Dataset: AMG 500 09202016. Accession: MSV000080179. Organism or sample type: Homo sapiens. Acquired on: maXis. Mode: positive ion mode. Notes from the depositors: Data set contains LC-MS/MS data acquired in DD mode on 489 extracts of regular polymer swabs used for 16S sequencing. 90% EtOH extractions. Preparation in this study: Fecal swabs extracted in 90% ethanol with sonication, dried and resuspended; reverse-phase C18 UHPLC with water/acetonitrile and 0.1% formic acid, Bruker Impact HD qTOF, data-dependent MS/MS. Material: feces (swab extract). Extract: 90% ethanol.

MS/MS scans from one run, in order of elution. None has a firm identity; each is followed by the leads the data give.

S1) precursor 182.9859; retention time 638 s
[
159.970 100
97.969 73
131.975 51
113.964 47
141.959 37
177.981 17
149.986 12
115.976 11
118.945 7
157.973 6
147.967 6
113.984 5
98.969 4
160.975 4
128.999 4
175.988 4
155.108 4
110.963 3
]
Likely inorganic or metal-containing ion. Estimated probability 0.80.

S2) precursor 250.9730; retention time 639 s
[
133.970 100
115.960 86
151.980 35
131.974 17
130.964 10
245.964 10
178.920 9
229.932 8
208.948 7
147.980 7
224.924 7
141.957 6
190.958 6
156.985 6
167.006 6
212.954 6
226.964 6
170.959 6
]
Likely inorganic or metal-containing ion. Estimated probability 0.80.

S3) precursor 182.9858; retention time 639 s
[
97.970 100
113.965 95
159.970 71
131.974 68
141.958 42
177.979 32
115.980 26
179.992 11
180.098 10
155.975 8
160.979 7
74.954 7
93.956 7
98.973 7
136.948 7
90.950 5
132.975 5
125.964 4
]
Likely inorganic or metal-containing ion. Estimated probability 0.80.

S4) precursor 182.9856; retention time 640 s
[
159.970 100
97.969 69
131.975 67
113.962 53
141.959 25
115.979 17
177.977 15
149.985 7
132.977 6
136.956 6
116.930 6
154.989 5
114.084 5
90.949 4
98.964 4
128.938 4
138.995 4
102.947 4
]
Likely inorganic or metal-containing ion. Estimated probability 0.80.

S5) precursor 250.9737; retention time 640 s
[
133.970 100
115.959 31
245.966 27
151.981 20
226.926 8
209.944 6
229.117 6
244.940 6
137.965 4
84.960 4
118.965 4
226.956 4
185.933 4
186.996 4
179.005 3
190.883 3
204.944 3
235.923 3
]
Likely inorganic or metal-containing ion. Estimated probability 0.80.

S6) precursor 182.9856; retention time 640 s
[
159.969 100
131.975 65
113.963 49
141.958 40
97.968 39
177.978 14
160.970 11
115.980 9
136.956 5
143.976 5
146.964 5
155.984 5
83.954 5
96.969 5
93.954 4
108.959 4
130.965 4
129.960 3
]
Likely inorganic or metal-containing ion. Estimated probability 0.80.

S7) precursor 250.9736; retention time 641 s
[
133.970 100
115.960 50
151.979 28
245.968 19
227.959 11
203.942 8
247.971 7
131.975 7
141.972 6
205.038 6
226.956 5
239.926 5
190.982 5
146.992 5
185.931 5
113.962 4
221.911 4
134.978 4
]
Likely inorganic or metal-containing ion. Estimated probability 0.80.

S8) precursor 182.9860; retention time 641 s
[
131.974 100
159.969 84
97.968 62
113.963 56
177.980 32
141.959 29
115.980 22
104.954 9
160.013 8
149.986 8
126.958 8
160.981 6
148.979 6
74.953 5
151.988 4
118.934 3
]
Likely inorganic or metal-containing ion. Estimated probability 0.80.

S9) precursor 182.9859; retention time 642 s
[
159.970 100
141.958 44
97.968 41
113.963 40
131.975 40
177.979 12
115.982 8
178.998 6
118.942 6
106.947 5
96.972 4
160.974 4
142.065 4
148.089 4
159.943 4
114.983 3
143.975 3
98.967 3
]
Likely inorganic or metal-containing ion. Estimated probability 0.80.

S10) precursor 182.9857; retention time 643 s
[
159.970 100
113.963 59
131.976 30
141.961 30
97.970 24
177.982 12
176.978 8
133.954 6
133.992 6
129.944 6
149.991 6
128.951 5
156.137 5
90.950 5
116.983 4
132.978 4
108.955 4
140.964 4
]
Likely inorganic or metal-containing ion. Estimated probability 0.80.

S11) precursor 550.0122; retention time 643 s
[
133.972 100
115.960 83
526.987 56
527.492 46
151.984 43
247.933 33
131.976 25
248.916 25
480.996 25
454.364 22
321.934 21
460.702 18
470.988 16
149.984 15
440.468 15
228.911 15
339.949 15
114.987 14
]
Likely inorganic or metal-containing ion. Estimated probability 0.65.

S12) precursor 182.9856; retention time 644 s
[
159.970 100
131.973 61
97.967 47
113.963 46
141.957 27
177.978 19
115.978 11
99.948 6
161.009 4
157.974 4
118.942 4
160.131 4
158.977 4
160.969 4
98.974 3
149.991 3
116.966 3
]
Likely inorganic or metal-containing ion. Estimated probability 0.80.

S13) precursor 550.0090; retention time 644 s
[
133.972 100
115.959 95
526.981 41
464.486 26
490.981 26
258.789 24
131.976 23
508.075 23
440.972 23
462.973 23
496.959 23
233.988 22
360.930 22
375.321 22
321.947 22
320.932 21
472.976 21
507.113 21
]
Likely inorganic or metal-containing ion. Estimated probability 0.65.

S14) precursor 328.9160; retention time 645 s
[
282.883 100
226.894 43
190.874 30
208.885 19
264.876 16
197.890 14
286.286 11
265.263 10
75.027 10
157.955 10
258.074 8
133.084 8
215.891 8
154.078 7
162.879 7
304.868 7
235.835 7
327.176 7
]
Likely inorganic or metal-containing ion. Estimated probability 0.65.

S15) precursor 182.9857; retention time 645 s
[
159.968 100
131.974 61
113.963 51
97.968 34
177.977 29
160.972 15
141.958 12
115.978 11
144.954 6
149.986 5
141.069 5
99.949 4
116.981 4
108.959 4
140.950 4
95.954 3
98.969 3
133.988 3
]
Likely inorganic or metal-containing ion. Estimated probability 0.80.

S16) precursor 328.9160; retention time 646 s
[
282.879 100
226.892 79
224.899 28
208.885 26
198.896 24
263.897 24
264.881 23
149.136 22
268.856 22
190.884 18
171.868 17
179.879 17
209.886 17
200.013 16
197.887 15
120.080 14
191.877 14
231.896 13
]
Likely inorganic or metal-containing ion. Estimated probability 0.65.

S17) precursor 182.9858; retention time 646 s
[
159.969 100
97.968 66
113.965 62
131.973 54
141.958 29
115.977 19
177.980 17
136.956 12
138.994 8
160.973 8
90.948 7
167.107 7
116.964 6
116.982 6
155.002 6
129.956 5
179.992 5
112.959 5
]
Likely inorganic or metal-containing ion. Estimated probability 0.80.

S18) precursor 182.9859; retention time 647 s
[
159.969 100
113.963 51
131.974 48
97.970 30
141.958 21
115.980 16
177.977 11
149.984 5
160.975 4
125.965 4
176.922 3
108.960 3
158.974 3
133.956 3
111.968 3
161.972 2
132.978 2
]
Likely inorganic or metal-containing ion. Estimated probability 0.80.

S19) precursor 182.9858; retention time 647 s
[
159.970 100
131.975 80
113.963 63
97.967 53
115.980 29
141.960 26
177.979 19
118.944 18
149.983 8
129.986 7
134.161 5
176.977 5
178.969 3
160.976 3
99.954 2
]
Likely inorganic or metal-containing ion. Estimated probability 0.80.

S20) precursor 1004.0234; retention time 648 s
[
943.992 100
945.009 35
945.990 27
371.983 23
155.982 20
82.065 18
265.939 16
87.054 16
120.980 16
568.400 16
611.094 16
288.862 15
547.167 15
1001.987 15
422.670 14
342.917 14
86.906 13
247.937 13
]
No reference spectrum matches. Formula: undetermined. Fragments with one fitting formula: 82.065 C5H8N+.

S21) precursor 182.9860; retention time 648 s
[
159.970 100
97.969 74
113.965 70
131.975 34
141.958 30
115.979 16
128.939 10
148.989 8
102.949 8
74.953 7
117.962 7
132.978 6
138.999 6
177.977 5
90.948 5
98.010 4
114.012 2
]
Likely inorganic or metal-containing ion. Estimated probability 0.80.

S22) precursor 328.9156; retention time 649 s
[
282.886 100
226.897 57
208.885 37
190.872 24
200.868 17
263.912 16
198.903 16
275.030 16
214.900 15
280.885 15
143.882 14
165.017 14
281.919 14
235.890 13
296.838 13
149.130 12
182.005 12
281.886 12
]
Likely inorganic or metal-containing ion. Estimated probability 0.65.

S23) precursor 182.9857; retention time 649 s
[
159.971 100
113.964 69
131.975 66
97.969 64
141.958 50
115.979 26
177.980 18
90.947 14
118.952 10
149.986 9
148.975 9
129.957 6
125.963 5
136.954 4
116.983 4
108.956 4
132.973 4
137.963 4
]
Likely inorganic or metal-containing ion. Estimated probability 0.80.

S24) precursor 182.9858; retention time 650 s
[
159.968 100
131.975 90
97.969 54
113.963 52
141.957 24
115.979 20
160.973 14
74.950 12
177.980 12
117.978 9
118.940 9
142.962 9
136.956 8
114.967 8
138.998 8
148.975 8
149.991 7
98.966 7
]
Likely inorganic or metal-containing ion. Estimated probability 0.80.

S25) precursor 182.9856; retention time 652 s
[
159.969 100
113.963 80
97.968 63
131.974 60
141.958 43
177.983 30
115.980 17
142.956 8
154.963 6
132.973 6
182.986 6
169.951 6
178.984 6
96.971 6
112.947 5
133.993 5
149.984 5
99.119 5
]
Likely inorganic or metal-containing ion. Estimated probability 0.80.
